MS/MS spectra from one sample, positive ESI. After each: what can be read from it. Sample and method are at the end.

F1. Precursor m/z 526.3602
199.144;100 [C10H19N2O2+] 72.081;64 [C4H10N+] 171.149;58 [C9H19N2O+] 298.213;37 [C15H28N3O3+] 116.071;25 [C5H10NO2+] 86.097;22 [C5H12N+] 185.165;11 [C10H21N2O+] 229.155;7 [C11H21N2O3+] 253.191;6 [C14H25N2O2+] 213.160;5 [C11H21N2O2+]
70.066;4 312.229;2 55.055;2
Assignment: Tentative composition C26H48N5O6+. Estimated probability 0.51. Retention 4.9 min.

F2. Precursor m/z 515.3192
200.139;100 [C9H18N3O2+] 228.134;84 [C10H18N3O3+] 86.097;83 [C5H12N+] 72.081;36 [C4H10N+] 285.156;33 129.102;30 [C6H13N2O+] 211.108;28 [C10H15N2O3+] 155.118;23 [C8H15N2O+] 183.113;21 [C9H15N2O2+] 141.102;17 [C7H13N2O+]
120.081;15 [C8H10N+] 157.097;15 [C7H13N2O2+] 226.119;10 [C10H16N3O3+] 132.102;10 [C6H14NO2+] 268.129;9 87.056;7 [C3H7N2O+] 252.171;6 [C13H22N3O2+] 136.076;6 [C8H10NO+] 70.066;5 [C4H8N+] 88.040;4 [C3H6NO2+]
280.165;4 181.097;4
Assignment: Tentative composition C23H43N6O7+. This spectrum alone may not be enough to confirm it. Estimated probability 0.64. Retention 4.9 min.

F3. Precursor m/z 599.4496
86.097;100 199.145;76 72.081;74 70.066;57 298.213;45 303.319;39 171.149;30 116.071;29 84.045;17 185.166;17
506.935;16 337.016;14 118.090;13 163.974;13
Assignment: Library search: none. No confident formula. By mass alone: 171.149 C9H19N2O+, 116.071 C5H10NO2+, 86.097 C5H12N+, 84.045 C4H6NO+, 72.081 C4H10N+. Often a marker: 86.097 (leucine or isoleucine immonium), 84.045 (glutamate or glutamine fragment); isomers are possible. Retention 5.0 min.

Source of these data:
Organism or sample type: Leptolyngbya boryana PCC 6306
Mass spectrometer: Q Exactive HF
Setting: shaking flask culture
Material: culture supernatant
Extract: solid phase extraction
Data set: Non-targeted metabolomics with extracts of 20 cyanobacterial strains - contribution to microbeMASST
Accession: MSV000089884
